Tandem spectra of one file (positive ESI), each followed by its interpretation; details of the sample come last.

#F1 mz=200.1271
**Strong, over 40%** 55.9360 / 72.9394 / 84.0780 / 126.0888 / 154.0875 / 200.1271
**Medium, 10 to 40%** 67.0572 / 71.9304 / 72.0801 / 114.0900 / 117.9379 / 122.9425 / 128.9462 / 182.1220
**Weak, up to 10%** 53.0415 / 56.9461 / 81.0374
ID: Fragments: 154.0875 C8H12NO2+, 72.0801 C4H10N+. Likely formula C10H17NO3 ([M+H]+, ion C10H18NO3+). Some main peaks are unassigned, so the spectrum may be mixed. It comes off at 29.6 min.

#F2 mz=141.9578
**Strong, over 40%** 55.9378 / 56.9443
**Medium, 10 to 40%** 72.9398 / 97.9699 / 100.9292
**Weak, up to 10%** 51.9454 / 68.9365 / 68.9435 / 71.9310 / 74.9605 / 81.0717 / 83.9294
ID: Reads as inorganic or metal-containing ion. It comes off at 29.6 min.

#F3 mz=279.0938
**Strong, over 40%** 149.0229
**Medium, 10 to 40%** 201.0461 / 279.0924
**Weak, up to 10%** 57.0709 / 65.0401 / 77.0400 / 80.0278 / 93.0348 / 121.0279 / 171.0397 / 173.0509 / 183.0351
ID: The ion is C18H16OP+. Some main peaks are unassigned, so the spectrum may be mixed. It comes off at 29.8 min.

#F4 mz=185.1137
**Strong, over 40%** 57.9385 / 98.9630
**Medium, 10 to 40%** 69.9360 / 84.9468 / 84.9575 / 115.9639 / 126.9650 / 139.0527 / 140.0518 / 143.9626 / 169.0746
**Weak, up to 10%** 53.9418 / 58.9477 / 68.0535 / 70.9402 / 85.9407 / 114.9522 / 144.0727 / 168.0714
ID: Reads as inorganic or metal-containing ion. It comes off at 29.7 min.

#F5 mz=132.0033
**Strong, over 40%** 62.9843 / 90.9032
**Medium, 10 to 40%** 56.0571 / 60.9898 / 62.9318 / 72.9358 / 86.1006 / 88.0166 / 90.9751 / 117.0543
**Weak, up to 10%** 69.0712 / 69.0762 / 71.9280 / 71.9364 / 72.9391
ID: Reads as inorganic or metal-containing ion. It comes off at 29.7 min.

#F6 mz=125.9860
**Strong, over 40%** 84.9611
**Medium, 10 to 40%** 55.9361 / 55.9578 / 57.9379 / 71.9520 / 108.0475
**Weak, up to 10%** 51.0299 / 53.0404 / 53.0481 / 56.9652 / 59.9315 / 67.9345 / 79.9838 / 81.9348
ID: Reads as inorganic or metal-containing ion. It comes off at 29.7 min.

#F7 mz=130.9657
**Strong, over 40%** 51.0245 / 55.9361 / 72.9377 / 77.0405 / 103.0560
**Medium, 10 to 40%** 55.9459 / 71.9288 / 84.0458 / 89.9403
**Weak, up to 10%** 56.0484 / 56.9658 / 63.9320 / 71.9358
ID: Reads as inorganic or metal-containing ion. It comes off at 29.8 min.

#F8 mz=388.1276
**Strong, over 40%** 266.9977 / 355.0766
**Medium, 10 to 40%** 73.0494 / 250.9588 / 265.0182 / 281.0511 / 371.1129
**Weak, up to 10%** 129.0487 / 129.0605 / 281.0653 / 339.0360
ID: Reads as siloxane background ion. It comes off at 29.8 min.

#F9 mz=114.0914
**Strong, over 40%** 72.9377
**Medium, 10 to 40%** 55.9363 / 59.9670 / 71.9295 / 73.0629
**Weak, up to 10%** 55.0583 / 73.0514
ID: Tentative composition C6H12NO+. Another ion of the same compound would help confirm this. Some main peaks are unassigned, so the spectrum may be mixed. It comes off at 29.7 min.

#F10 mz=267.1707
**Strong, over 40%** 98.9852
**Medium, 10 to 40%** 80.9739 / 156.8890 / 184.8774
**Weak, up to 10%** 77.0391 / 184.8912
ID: Main product ions: 98.9852 H4O4P+, 80.9739 H2O3P+. Likely formula C12H27O4P ([M+H]+, ion C12H28O4P+). Likely class: Organic phosphoric acids and derivatives. It comes off at 29.6 min.
Ranked candidates for C12H27O4P [M+H]+: 0.20 Triisobutyl phosphate, CC(C)COP(=O)(OCC(C)C)OCC(C)C; 0.05 Tributyl phosphate, CCCCOP(=O)(OCCCC)OCCCC; 0.75 something else

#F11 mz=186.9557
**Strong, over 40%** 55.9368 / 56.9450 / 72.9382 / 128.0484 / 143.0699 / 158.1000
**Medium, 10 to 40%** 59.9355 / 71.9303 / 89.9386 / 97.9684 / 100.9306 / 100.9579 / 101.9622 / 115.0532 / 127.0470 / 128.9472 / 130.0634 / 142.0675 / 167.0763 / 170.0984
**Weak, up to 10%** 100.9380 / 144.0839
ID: Reads as inorganic or metal-containing ion. This scan alone may not settle the call. It comes off at 29.6 min.

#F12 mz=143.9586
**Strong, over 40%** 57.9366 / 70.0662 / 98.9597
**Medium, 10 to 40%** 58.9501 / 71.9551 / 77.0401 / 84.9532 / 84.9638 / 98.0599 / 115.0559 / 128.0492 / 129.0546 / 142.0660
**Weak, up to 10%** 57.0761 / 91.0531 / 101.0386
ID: Not annotated. It comes off at 29.8 min.

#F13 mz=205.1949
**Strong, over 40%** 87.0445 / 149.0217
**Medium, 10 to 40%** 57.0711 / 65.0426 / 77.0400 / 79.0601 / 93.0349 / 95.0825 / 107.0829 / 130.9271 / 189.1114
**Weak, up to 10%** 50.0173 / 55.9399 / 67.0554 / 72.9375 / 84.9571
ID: Tentative composition C15H25+. The call may need more than this one scan. Some main peaks are unassigned, so the spectrum may be mixed. It comes off at 29.8 min.

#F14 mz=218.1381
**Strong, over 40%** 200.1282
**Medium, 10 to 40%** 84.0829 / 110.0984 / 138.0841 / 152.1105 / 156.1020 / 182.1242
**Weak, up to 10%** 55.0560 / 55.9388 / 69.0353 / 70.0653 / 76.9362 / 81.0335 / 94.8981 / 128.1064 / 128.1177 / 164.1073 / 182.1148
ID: Tentative composition C10H20NO4+. The call may need more than this one scan. It comes off at 29.8 min.

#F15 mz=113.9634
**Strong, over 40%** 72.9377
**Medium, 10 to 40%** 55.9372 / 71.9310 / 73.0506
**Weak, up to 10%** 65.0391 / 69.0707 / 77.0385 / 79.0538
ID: Reads as inorganic or metal-containing ion. It comes off at 29.6 min.

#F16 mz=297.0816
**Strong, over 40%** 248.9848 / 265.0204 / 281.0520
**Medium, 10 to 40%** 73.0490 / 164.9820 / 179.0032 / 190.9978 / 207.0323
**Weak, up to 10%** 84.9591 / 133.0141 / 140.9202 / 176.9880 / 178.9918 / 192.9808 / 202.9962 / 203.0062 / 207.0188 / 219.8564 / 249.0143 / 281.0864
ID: Reads as siloxane background ion. It comes off at 29.6 min.

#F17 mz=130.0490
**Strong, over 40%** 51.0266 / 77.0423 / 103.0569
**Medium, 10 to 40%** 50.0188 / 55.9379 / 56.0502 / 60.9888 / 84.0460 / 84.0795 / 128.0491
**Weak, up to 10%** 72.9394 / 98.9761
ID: The ion is C5H8NO3+. It comes off at 29.6 min.

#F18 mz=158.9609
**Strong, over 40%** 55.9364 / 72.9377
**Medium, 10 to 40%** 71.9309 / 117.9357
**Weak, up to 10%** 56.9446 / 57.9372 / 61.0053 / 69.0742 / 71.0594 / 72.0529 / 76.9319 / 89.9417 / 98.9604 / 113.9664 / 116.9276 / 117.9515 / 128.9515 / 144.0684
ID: Reads as inorganic or metal-containing ion. It comes off at 29.7 min.

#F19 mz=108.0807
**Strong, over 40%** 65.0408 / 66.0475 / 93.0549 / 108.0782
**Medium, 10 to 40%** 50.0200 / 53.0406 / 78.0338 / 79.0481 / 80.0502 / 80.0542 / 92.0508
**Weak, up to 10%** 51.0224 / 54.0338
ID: Losses from the precursor: C2H4 to 80.0502. Small ions: 92.0508 C6H6N+, 80.0502 C5H6N+, 78.0338 C5H4N+, 54.0338 C3H4N+, 51.0224 C4H3+. It comes off at 29.9 min.

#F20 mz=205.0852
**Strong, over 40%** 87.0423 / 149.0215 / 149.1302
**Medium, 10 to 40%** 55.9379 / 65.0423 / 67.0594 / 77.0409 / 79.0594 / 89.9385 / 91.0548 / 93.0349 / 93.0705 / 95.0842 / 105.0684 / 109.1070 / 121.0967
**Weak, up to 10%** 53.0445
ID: The ion is C12H13O3+. This scan alone may not settle the call. Some main peaks are unassigned, so the spectrum may be mixed. It comes off at 29.7 min.

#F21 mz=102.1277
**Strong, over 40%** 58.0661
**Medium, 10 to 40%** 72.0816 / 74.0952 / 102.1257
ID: Fragments: 72.0816 C4H10N+, 58.0661 C3H8N+. Likely formula C6H15N ([M+H]+, ion C6H16N+). Likely class: Organonitrogen compounds. It comes off at 29.6 min.
Ranked candidates for C6H15N [M+H]+: 0.44 Triethylamine, CCN(CC)CC; 0.56 something else

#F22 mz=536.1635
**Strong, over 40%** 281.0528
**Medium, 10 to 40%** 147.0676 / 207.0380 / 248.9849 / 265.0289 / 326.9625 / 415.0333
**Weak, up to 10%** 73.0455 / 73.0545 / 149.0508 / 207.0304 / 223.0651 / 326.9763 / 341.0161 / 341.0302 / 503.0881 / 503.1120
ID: Reads as siloxane background ion. It comes off at 29.7 min.

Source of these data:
Source given for the study: vinegar
Mass spectrometer: Agilent 5977B,  TripleTOF5600
Material: commercial vinegar
Study: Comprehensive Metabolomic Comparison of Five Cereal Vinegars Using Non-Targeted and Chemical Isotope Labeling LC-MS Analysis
